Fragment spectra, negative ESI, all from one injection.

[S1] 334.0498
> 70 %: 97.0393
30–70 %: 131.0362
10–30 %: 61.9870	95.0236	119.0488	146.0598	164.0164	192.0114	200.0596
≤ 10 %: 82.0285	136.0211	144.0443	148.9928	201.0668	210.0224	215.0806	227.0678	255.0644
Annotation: Composition C14H12N3O5S-; not identified further.

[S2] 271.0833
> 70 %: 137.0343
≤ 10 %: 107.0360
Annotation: Composition C13H11N4O3-; not identified further.

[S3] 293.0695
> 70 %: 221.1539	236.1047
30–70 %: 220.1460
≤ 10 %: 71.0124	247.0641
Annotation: Composition C14H14ClN2O3-; not identified further. This ion alone may not settle the call. Some main peaks are unassigned, so the spectrum may be mixed.

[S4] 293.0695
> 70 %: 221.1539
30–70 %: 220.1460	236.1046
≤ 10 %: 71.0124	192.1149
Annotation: Composition C14H14ClN2O3-; not identified further. This ion alone may not settle the call. Some main peaks are unassigned, so the spectrum may be mixed.

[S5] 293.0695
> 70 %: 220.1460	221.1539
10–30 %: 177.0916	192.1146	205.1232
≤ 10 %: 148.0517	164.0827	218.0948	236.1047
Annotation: Composition C14H14ClN2O3-; not identified further. This ion alone may not settle the call. Some main peaks are unassigned, so the spectrum may be mixed.

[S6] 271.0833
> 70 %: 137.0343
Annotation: Composition C13H11N4O3-; not identified further.

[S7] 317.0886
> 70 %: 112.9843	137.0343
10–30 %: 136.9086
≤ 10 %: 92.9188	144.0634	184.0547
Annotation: Tentative composition C14H13N4O5-.

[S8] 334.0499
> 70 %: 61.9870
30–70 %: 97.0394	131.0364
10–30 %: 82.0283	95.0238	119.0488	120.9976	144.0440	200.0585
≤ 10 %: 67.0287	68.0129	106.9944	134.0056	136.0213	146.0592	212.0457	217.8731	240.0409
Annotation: Composition C14H12N3O5S-; not identified further.

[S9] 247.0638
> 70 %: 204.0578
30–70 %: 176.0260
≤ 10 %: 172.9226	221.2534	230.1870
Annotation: Tentatively Selisistat, NC(=O)C1CCCc2c1[nH]c1ccc(Cl)cc21 (C13H13ClN2O, [M-H]-). Class: Indoles and derivatives. Confidence 0.69.
Assigned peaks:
204.0578 C12H11ClN- (loss of HNCO)
Chance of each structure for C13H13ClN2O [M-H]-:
69% Selisistat, NC(=O)C1CCCc2c1[nH]c1ccc(Cl)cc21
31% something else

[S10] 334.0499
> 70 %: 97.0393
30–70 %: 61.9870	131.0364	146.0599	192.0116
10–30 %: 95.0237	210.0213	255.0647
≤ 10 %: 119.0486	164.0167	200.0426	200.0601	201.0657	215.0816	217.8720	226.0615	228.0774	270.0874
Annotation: Composition C14H12N3O5S-; not identified further.

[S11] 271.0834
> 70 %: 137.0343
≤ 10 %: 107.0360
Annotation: Composition C13H11N4O3-; not identified further.

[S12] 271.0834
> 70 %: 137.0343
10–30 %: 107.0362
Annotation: Tentative composition C13H11N4O3-.

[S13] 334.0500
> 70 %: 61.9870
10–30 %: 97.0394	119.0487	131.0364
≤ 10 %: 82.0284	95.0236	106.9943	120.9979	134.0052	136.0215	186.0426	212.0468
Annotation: Composition C14H12N3O5S-; not identified further.

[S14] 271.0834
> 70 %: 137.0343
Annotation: Composition C13H11N4O3-; not identified further. This scan alone may not settle the call.

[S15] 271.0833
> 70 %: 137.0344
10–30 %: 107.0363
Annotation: Tentative composition C13H11N4O3-.

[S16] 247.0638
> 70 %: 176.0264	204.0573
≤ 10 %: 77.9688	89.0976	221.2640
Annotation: Likely Selisistat, NC(=O)C1CCCc2c1[nH]c1ccc(Cl)cc21 (C13H13ClN2O, [M-H]-).

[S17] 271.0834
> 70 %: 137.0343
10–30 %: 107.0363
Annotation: Composition C13H11N4O3-; not identified further.

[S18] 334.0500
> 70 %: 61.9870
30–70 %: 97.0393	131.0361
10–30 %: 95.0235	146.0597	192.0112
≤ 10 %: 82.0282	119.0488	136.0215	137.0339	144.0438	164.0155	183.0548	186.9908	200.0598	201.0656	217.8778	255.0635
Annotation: Composition C14H12N3O5S-; not identified further.

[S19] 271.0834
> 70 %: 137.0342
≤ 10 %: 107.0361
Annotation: Composition C13H11N4O3-; not identified further.

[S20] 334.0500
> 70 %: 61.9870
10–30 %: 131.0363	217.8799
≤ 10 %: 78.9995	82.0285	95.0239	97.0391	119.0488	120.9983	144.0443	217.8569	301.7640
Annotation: Composition C14H12N3O5S-; not identified further. This scan alone may not settle the call.

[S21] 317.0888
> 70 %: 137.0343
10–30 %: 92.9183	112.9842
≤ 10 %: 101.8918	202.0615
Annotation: Tentative composition C14H13N4O5-.

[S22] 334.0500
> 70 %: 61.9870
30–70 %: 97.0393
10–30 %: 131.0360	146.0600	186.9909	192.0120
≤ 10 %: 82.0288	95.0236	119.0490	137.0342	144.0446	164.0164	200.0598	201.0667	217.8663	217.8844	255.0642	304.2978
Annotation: Composition C14H12N3O5S-; not identified further.

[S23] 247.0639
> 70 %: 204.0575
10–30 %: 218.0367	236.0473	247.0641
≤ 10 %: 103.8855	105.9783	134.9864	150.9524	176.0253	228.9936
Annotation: [M-H]- of C13H13ClN2O: Selisistat, NC(=O)C1CCCc2c1[nH]c1ccc(Cl)cc21.

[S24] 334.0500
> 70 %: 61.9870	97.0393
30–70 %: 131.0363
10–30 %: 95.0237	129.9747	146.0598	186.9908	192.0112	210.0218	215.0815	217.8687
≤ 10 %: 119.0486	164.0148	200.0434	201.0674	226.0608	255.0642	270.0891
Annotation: Composition C14H12N3O5S-; not identified further.

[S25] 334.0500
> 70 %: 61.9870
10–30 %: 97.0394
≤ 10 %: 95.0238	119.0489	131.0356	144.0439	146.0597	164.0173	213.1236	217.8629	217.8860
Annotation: Composition C14H12N3O5S-; not identified further.
